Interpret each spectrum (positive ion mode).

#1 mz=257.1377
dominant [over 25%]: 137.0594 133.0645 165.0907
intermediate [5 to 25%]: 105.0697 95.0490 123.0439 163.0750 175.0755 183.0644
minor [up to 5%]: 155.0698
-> Tentatively 2-[4-(3-Hydroxypropyl)-2-methoxyphenoxy]-1,3-propanediol, COc1cc(CCCO)ccc1OC(CO)CO (C13H20O5, [M+H]+). Likely class: Phenol ethers. Estimated probability 0.64. RT 1.8 min.
Peak formulas, by exact mass: 95.0490 = C6H7O+ (C7H14O4 lost); 105.0697 = C8H9+ (C5H12O5 lost); 123.0439 = C7H7O2+ (C6H14O3 lost); 133.0645 = C9H9O+ (C4H12O4 lost); 137.0594 = C8H9O2+ (C5H12O3 lost); 155.0698 = C8H11O3+ (C5H10O2 lost); 163.0750 = C10H11O2+ (C3H10O3 lost); 165.0907 = C10H13O2+ (C3H8O3 lost); 175.0755 = C11H11O2+ (C2H10O3 lost); 183.0644 = C9H11O4+ (C4H10O lost)
Structure candidates for C13H20O5 [M+H]+, most likely first: 2-[4-(3-Hydroxypropyl)-2-methoxyphenoxy]-1,3-propanediol, COc1cc(CCCO)ccc1OC(CO)CO (0.64); something else (0.36)

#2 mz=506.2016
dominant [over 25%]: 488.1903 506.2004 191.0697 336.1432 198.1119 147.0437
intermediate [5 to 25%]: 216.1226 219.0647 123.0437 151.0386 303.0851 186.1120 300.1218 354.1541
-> Likely formula C25H31NO10 ([M+H]+, ion C25H32NO10+). Estimated probability 0.86. RT 1.8 min.
Peak formulas, by exact mass: 123.0437 = C7H7O2+; 147.0437 = C9H7O2+; 151.0386 = C8H7O3+; 186.1120 = C9H16NO3+; 191.0697 = C11H11O3+; 198.1119 = C10H16NO3+; 216.1226 = C10H18NO4+; 219.0647 = C12H11O4+; 300.1218 = C17H18NO4+; 303.0851 = C16H15O6+; 336.1432 = C17H22NO6+ (C8H10O4 lost); 354.1541 = C17H24NO7+ (C8H8O3 lost); 488.1903 = C25H30NO9+ (H2O lost); 506.2004 = C25H32NO10+ (precursor)

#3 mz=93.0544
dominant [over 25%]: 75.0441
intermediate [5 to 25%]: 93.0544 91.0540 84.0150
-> Tentatively Glycerol, OCC(O)CO (C3H8O3, [M+H]+). Estimated probability 0.70. RT 1.0 min.
Peak formulas, by exact mass: 75.0441 = C3H7O2+ (H2O lost); 93.0544 = C3H9O3+ (precursor)
Structure candidates for C3H8O3 [M+H]+, most likely first: Glycerol, OCC(O)CO (0.70); something else (0.30)

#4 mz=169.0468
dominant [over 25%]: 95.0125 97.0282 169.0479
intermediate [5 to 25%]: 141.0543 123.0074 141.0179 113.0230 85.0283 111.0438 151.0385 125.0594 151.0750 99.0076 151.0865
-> Likely formula C6H10O4 ([M+Na]+, ion C6H10NaO4+). Estimated probability 0.74. RT 1.4 min.
Peak formulas, by exact mass: 85.0283 = C4H5O2+ (C2H5NaO2 lost); 95.0125 = C5H3O2+ (CH7NaO2 lost); 97.0282 = C5H5O2+ (CH5NaO2 lost); 99.0076 = C4H3O3+ (C2H7NaO lost); 111.0438 = C6H7O2+ (H3NaO2 lost); 113.0230 = C5H5O3+ (CH5NaO lost); 169.0479 = C6H10NaO4+ (precursor)
Structure candidates for C6H10O4 [M+Na]+, most likely first: Isosorbide, OC1COC2C(O)COC12 (0.15); adipic acid, O=C(O)CCCCC(=O)O (0.08); 5-(hydroxymethyl)-4-methoxyoxolan-2-one, COC1CC(=O)OC1CO (0.04); Monomethyl glutaric acid, COC(=O)CCCC(=O)O (0.03); something else (0.70)

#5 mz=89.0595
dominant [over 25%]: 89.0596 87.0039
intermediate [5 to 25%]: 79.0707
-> The ion is C4H9O2+. This scan alone may not settle the call. RT 1.0 min.

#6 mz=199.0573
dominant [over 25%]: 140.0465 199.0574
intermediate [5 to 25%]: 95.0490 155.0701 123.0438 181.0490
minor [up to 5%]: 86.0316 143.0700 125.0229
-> Likely formula C7H12O5 ([M+Na]+, ion C7H12NaO5+). This ion alone may not settle the call. Estimated probability 0.85. RT 0.9 min.
Peak formulas, by exact mass: 95.0490 = C6H7O+ (CH5NaO4 lost); 123.0438 = C7H7O2+ (H5NaO3 lost); 125.0229 = C6H5O3+ (CH7NaO2 lost); 140.0465 = C7H8O3+•; 199.0574 = C7H12NaO5+ (precursor)

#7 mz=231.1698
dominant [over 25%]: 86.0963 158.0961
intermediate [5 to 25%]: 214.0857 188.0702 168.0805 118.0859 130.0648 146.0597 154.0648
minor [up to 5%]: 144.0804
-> Tentative composition C11H23N2O3+. This scan alone may not settle the call. Much of the strong signal is not assigned to this ion. RT 1.8 min.

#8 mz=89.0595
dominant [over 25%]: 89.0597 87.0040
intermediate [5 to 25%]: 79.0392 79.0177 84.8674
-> Tentative composition C4H9O2+. This scan alone may not settle the call. RT 1.1 min.

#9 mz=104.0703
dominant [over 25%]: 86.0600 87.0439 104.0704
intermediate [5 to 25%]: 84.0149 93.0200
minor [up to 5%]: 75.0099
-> Tentatively gamma-Aminobutyric acid, NCCCC(=O)O (C4H9NO2, [M+H]+). Estimated probability 0.59. RT 1.1 min.
Peak formulas, by exact mass: 86.0600 = C4H8NO+ (H2O lost); 87.0439 = C4H7O2+ (NH3 lost); 104.0704 = C4H10NO2+ (precursor)
Structure candidates for C4H9NO2 [M+H]+, most likely first: gamma-Aminobutyric acid, NCCCC(=O)O (0.59); 3-amino-2-hydroxybutanal, CC(N)C(O)C=O (0.08); HBA, CC(O)CC(N)=O (0.08); something else (0.25)

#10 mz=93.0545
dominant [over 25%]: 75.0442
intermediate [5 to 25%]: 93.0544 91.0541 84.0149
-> Tentatively Glycerol, OCC(O)CO (C3H8O3, [M+H]+). Likely class: Organooxygen compounds. Estimated probability 0.70. RT 0.8 min.
Peak formulas, by exact mass: 75.0442 = C3H7O2+ (H2O lost); 93.0544 = C3H9O3+ (precursor)
Structure candidates for C3H8O3 [M+H]+, most likely first: Glycerol, OCC(O)CO (0.70); something else (0.30)

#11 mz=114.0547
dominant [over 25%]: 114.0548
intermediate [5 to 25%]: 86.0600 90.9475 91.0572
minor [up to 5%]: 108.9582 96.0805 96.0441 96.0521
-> Likely formula C5H7NO2 ([M+H]+, ion C5H8NO2+). RT 1.1 min.

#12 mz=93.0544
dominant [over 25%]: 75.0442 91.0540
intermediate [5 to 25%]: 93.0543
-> Tentatively Glycerol, OCC(O)CO (C3H8O3, [M+H]+). Estimated probability 0.70. RT 1.7 min.
Peak formulas, by exact mass: 75.0442 = C3H7O2+ (H2O lost); 93.0543 = C3H9O3+ (precursor)
Structure candidates for C3H8O3 [M+H]+, most likely first: Glycerol, OCC(O)CO (0.70); something else (0.30)

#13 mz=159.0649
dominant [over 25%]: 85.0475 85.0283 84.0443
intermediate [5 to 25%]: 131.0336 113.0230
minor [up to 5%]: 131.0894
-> Likely formula C7H10O4 ([M+H]+, ion C7H11O4+). Much of the strong signal is not assigned to this ion. RT 1.0 min.

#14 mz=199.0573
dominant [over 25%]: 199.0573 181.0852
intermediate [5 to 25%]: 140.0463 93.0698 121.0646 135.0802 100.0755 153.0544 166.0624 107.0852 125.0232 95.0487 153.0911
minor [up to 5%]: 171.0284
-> The ion is C7H12NaO5+. This ion alone may not settle the call. RT 1.6 min.

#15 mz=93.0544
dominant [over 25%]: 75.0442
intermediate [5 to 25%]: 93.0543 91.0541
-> Tentatively Glycerol, OCC(O)CO (C3H8O3, [M+H]+). Likely class: Organooxygen compounds. Estimated probability 0.70. RT 1.5 min.
Peak formulas, by exact mass: 75.0442 = C3H7O2+ (H2O lost); 93.0543 = C3H9O3+ (precursor)
Structure candidates for C3H8O3 [M+H]+, most likely first: Glycerol, OCC(O)CO (0.70); something else (0.30)

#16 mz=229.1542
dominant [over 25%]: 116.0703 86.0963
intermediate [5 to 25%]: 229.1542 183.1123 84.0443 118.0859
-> [M+H]+ of C11H20N2O3; a weak lead is H-Ile-Pro-OH, CCC(C)C(N)C(=O)N1CCCC1C(=O)O or something close to it. Likely class: Carboxylic acids and derivatives. Estimated probability 0.51. RT 0.9 min.
Peak formulas, by exact mass: 84.0443 = C4H6NO+ (C7H15NO2 lost); 86.0963 = C5H12N+ (C6H9NO3 lost); 116.0703 = C5H10NO2+ (C6H11NO lost); 118.0859 = C5H12NO2+ (C6H9NO lost); 183.1123 = C9H15N2O2+ (C2H6O lost); 229.1542 = C11H21N2O3+ (precursor)
Structure candidates for C11H20N2O3 [M+H]+, most likely first: H-Ile-Pro-OH, CCC(C)C(N)C(=O)N1CCCC1C(=O)O (0.18); Leucylproline, CC(C)CC(N)C(=O)N1CCCC1C(=O)O (0.14); something else (0.68)

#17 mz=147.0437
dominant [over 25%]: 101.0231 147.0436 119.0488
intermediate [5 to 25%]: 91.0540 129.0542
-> The ion is C9H7O2+. RT 1.7 min.

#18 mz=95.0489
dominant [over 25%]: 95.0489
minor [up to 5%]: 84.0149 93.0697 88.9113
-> Tentative composition C6H7O+. Possibly formed in the source. RT 2.4 min.

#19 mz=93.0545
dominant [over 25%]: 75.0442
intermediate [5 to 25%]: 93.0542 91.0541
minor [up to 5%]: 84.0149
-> Tentatively Glycerol, OCC(O)CO (C3H8O3, [M+H]+). Likely class: Organooxygen compounds. Estimated probability 0.70. RT 1.2 min.
Peak formulas, by exact mass: 75.0442 = C3H7O2+ (H2O lost); 93.0542 = C3H9O3+ (precursor)
Structure candidates for C3H8O3 [M+H]+, most likely first: Glycerol, OCC(O)CO (0.70); something else (0.30)

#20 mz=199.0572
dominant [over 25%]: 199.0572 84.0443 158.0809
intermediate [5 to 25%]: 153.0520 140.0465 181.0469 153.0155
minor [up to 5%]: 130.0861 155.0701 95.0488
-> The ion is C7H12NaO5+. This ion alone may not settle the call. RT 1.0 min.

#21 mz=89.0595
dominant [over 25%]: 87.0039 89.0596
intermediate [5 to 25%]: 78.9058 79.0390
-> Tentative composition C4H9O2+. RT 0.9 min.

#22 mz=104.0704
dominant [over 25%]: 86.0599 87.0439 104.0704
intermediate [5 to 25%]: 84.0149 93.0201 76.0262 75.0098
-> Tentatively gamma-Aminobutyric acid, NCCCC(=O)O (C4H9NO2, [M+H]+). Estimated probability 0.61. RT 1.0 min.
Peak formulas, by exact mass: 86.0599 = C4H8NO+ (H2O lost); 87.0439 = C4H7O2+ (NH3 lost); 104.0704 = C4H10NO2+ (precursor)
Structure candidates for C4H9NO2 [M+H]+, most likely first: gamma-Aminobutyric acid, NCCCC(=O)O (0.61); HBA, CC(O)CC(N)=O (0.06); 3-amino-2-hydroxybutanal, CC(N)C(O)C=O (0.06); something else (0.27)

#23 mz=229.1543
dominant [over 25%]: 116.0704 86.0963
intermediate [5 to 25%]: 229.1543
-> [M+H]+ of C11H20N2O3; a weak lead is H-Ile-Pro-OH, CCC(C)C(N)C(=O)N1CCCC1C(=O)O or something close to it. Likely class: Carboxylic acids and derivatives. Estimated probability 0.51. RT 1.0 min.
Peak formulas, by exact mass: 86.0963 = C5H12N+ (C6H9NO3 lost); 116.0704 = C5H10NO2+ (C6H11NO lost); 229.1543 = C11H21N2O3+ (precursor)
Structure candidates for C11H20N2O3 [M+H]+, most likely first: H-Ile-Pro-OH, CCC(C)C(N)C(=O)N1CCCC1C(=O)O (0.18); Leucylproline, CC(C)CC(N)C(=O)N1CCCC1C(=O)O (0.14); something else (0.68)

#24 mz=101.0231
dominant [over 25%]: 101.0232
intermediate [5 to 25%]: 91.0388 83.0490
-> Tentative composition C4H5O3+. Possibly formed in the source. RT 2.6 min.

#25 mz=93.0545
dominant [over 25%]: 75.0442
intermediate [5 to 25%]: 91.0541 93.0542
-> Tentatively Glycerol, OCC(O)CO (C3H8O3, [M+H]+). Likely class: Organooxygen compounds. Estimated probability 0.70. RT 1.6 min.
Peak formulas, by exact mass: 75.0442 = C3H7O2+ (H2O lost); 93.0542 = C3H9O3+ (precursor)
Structure candidates for C3H8O3 [M+H]+, most likely first: Glycerol, OCC(O)CO (0.70); something else (0.30)

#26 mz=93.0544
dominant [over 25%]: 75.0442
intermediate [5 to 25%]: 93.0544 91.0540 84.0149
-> Tentatively Glycerol, OCC(O)CO (C3H8O3, [M+H]+). Estimated probability 0.70. RT 1.3 min.
Peak formulas, by exact mass: 75.0442 = C3H7O2+ (H2O lost); 93.0544 = C3H9O3+ (precursor)
Structure candidates for C3H8O3 [M+H]+, most likely first: Glycerol, OCC(O)CO (0.70); something else (0.30)

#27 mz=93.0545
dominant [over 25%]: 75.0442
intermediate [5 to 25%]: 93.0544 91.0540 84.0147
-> Tentatively Glycerol, OCC(O)CO (C3H8O3, [M+H]+). Estimated probability 0.70. RT 0.9 min.
Peak formulas, by exact mass: 75.0442 = C3H7O2+ (H2O lost); 93.0544 = C3H9O3+ (precursor)
Structure candidates for C3H8O3 [M+H]+, most likely first: Glycerol, OCC(O)CO (0.70); something else (0.30)

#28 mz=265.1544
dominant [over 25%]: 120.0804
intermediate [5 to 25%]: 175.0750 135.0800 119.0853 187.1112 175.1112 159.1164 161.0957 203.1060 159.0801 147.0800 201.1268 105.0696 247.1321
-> Likely formula C14H20N2O3 ([M+H]+, ion C14H21N2O3+). Estimated probability 0.78. RT 1.4 min.
Peak formulas, by exact mass: 105.0696 = C8H9+ (C6H12N2O3 lost); 119.0853 = C9H11+ (C5H10N2O3 lost); 120.0804 = C8H10N+ (C6H11NO3 lost); 135.0800 = C9H11O+ (C5H10N2O2 lost); 147.0800 = C10H11O+ (C4H10N2O2 lost); 159.0801 = C11H11O+ (C3H10N2O2 lost); 159.1164 = C12H15+ (C2H6N2O3 lost); 161.0957 = C11H13O+ (C3H8N2O2 lost); 175.0750 = C11H11O2+ (C3H10N2O lost); 175.1112 = C12H15O+ (C2H6N2O2 lost); 187.1112 = C13H15O+ (CH6N2O2 lost); 203.1060 = C13H15O2+ (CH6N2O lost)

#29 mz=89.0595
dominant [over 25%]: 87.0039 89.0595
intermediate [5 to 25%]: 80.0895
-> The ion is C4H9O2+. This scan alone may not settle the call. RT 1.3 min.

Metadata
Acquired on: Q Exactive
Study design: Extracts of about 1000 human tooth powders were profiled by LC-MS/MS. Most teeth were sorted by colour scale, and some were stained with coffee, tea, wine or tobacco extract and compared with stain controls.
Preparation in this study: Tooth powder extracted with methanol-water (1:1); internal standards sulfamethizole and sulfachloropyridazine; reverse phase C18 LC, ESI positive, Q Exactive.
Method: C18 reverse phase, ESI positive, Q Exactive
Run type: standard
Extract: methanol-water (1:1)
Material: wine stain extract
Project: phase2 1000 teeth
